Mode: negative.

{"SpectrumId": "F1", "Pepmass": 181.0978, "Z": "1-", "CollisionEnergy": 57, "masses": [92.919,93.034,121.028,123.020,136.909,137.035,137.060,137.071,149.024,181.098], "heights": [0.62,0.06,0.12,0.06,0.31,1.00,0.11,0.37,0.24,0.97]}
C9H13N2O2-; most likely C9H14N2O2 as [M-H]-. No structure assigned. RT 0.5 min.
Ranked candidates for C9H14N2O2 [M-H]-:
  5-pentan-2-yl-1H-pyrimidine-2,4-dione, CCCC(C)c1c[nH]c(=O)[nH]c1=O, p=0.26
  CCC1(CC)C(=O)NC(=O)N=C1C (in silico), p=0.07
  6-methyl-5-(2-methylpropyl)-1H-pyrimidine-2,4-dione, Cc1[nH]c(=O)[nH]c(=O)c1CC(C)C, p=0.05
  5,5-diethyl-2-methyl-1H-pyrimidine-4,6-dione, CCC1(CC)C(=O)N=C(C)NC1=O, p=0.03
  something else, p=0.59
Annotated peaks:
  m/z 93.034 C6H5O- (C3H8N2O lost)
  m/z 121.028 C7H5O2- (C2H8N2 lost)
  m/z 123.020 C5H3N2O2- (C4H10 lost)
  m/z 137.035 C6H5N2O2- (C3H8 lost)
  m/z 137.060 C8H9O2- (CH4N2 lost)
  m/z 137.071 C7H9N2O- (C2H4O lost)
  m/z 181.098 C9H13N2O2- (precursor)

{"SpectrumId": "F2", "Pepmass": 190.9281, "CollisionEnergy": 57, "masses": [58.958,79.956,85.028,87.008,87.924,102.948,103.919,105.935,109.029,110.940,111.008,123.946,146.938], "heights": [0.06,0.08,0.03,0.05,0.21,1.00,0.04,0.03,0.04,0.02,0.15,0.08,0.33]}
Reads as inorganic or metal-containing ion. RT 0.4 min.

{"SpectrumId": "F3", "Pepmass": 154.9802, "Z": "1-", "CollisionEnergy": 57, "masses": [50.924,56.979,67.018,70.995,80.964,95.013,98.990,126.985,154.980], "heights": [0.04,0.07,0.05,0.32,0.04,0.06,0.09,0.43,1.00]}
C6H3O3S-; most likely C6H4O3S as [M-H]-. No structure assigned. RT 0.4 min.
Ranked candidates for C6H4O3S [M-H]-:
  2-hydroxy-6-sulfanylcyclohexa-2,5-diene-1,4-dione, O=C1C=C(O)C(=O)C(S)=C1, p=0.19
  2-hydroxy-3-sulfanylcyclohexa-2,5-diene-1,4-dione, O=C1C=CC(=O)C(S)=C1O, p=0.19
  thieno[3,2-b]furan-2,5-diol, Oc1cc2sc(O)cc2o1, p=0.04
  something else, p=0.58
Annotated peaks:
  m/z 56.979 C2HS- (C4H2O3 lost)
  m/z 67.018 C4H3O- (C2O2S lost)
  m/z 70.995 C3H3S- (C3O3 lost)
  m/z 95.013 C5H3O2- (COS lost)
  m/z 98.990 C4H3OS- (C2O2 lost)
  m/z 126.985 C5H3O2S- (CO lost)
  m/z 154.980 C6H3O3S- (precursor)

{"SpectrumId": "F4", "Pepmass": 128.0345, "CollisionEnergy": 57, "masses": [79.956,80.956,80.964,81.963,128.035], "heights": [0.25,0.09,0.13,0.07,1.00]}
Best ion formula, uncertain: C5H6NO3-. RT 0.4 min.

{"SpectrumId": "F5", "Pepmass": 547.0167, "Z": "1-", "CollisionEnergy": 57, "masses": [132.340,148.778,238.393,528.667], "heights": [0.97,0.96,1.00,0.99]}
Best ion formula, uncertain: C20H19O14S2-. Another ion of the same compound would help confirm this. Much of the strong signal is not assigned to this ion. RT 0.4 min.

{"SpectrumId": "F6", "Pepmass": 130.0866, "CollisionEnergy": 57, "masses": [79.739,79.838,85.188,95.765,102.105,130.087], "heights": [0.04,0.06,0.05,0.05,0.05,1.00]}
Best ion formula, uncertain: C6H12NO2-. A better scan would help confirm this. RT 0.4 min.

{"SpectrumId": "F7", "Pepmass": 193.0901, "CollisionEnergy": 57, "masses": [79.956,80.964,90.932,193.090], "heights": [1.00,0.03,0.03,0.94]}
[M-H]- of C8H18O3S; best candidate, uncertain: octane-1-sulfonic acid, CCCCCCCCS(=O)(=O)O. Likely class: Organic sulfonic acids and derivatives. RT 0.5 min.
Ranked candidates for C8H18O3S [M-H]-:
  octane-1-sulfonic acid, CCCCCCCCS(=O)(=O)O, p=0.69
  something else, p=0.31

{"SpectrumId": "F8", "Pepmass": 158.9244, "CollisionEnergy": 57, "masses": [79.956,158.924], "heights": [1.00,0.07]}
Likely (sulfodisulfanyl)methane, CSSS(=O)(=O)O (CH4O3S3, [M-H]-). RT 0.4 min.
Ranked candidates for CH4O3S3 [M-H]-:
  (sulfodisulfanyl)methane, CSSS(=O)(=O)O, p=0.74
  something else, p=0.26

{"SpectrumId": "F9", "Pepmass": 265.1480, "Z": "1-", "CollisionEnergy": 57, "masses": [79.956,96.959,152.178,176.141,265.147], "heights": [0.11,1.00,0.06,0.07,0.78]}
C12H25O4S-; most likely C12H26O4S as [M-H]-. No structure assigned. Likely class: Organic sulfuric acids and derivatives. RT 0.4 min.
Ranked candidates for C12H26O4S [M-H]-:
  Dodecyl sulfate, CCCCCCCCCCCCOS(=O)(=O)O, p=0.30
  dodecan-5-yl hydrogen sulfate, CCCCCCCC(CCCC)OS(=O)(=O)O, p=0.08
  dodecan-4-yl hydrogen sulfate, CCCCCCCCC(CCC)OS(=O)(=O)O, p=0.05
  10-methylundecyl hydrogen sulfate, CC(C)CCCCCCCCCOS(=O)(=O)O, p=0.04
  7-methylundecyl hydrogen sulfate, CCCCC(C)CCCCCCOS(=O)(=O)O, p=0.04
  something else, p=0.49
Annotated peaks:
  m/z 96.959 HO4S- (C12H24 lost)
  m/z 265.147 C12H25O4S- (precursor)

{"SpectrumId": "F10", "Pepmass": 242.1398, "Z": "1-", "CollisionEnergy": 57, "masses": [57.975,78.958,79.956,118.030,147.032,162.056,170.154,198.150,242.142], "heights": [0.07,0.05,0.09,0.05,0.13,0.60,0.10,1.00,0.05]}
Best ion formula, uncertain: C12H20NO4-. RT 0.4 min.
Annotated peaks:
  m/z 118.030 C7H4NO- (C5H16O3 lost)
  m/z 162.056 C9H8NO2- (C3H12O2 lost)
  m/z 170.154 C10H20NO- (C2O3 lost)
  m/z 198.150 C11H20NO2- (CO2 lost)

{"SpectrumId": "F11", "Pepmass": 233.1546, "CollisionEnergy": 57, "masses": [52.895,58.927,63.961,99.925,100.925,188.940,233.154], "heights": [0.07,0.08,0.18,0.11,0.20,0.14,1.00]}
Reads as inorganic or metal-containing ion. RT 0.4 min.

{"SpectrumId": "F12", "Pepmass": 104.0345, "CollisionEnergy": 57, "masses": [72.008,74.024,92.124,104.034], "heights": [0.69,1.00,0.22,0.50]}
[M-H]- of C3H7NO3; best candidate, uncertain: SERINE, NC(CO)C(=O)O. A better scan would help confirm this. RT 0.4 min.
Ranked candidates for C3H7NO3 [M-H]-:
  SERINE, NC(CO)C(=O)O, p=0.69
  2,3-dihydroxypropanamide, NC(=O)C(O)CO, p=0.08
  something else, p=0.23
Annotated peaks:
  m/z 72.008 C2H2NO2- (CH4O lost)
  m/z 74.024 C2H4NO2- (CH2O lost)
  m/z 104.034 C3H6NO3- (precursor)

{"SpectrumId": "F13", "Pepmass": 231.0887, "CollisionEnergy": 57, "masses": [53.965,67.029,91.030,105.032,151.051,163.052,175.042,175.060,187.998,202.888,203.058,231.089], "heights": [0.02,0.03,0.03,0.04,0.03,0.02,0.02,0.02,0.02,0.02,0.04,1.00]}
Best ion formula, uncertain: C11H11N4O2-. RT 0.5 min.
Ranked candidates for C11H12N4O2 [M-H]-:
  O=C1NC(=Cc2c[nH]cn2)C(=O)N2CCCC12 (in silico), p=0.20
  something else, p=0.80
Annotated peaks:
  m/z 67.029 C3H3N2- (C8H8N2O2 lost)
  m/z 91.030 C5H3N2- (C6H8N2O2 lost)
  m/z 151.051 C7H7N2O2- (C4H4N2 lost)
  m/z 163.052 C8H7N2O2- (C3H4N2 lost)
  m/z 175.060 C8H7N4O- (C3H4O lost)
  m/z 203.058 C9H7N4O2- (C2H4 lost)
  m/z 231.089 C11H11N4O2- (precursor)

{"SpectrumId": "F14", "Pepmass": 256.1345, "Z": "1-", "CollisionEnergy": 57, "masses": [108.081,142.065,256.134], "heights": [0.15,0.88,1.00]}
Best ion formula, uncertain: C16H18NO2-. RT 0.4 min.
Annotated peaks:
  m/z 108.081 C7H10N- (C9H8O2 lost)
  m/z 142.065 C10H8N- (C6H10O2 lost)
  m/z 256.134 C16H18NO2- (precursor)

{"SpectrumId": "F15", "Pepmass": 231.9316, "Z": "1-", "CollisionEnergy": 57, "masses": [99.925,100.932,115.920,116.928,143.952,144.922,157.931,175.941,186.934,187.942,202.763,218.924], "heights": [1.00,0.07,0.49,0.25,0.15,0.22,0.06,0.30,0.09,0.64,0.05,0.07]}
Reads as inorganic or metal-containing ion. RT 0.4 min.

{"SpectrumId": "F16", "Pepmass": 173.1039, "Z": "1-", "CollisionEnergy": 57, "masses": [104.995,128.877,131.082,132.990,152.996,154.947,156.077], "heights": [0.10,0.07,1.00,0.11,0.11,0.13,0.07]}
[M-H]- of C6H14N4O2; best candidate, uncertain: Arginine, NC(N)=NCCCC(N)C(=O)O. Likely class: Carboxylic acids and derivatives. RT 0.4 min.
Ranked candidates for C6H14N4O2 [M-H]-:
  Arginine, NC(N)=NCCCC(N)C(=O)O, p=0.65
  something else, p=0.35
Annotated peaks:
  m/z 131.082 C5H11N2O2- (CH2N2 lost)
  m/z 156.077 C6H10N3O2- (NH3 lost)

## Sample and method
Mass spectrometer: Thermo Q Exactive HF hybrid Orbitrap
Preparation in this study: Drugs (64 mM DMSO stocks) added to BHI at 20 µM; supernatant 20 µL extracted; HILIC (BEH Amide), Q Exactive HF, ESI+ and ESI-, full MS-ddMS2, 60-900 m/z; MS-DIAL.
Material: bacterial growth medium
Dose: 20 µM
Medium: Brain Heart Infusion
Run type: medium control
Sample metadata: factor: Mecillinam
Data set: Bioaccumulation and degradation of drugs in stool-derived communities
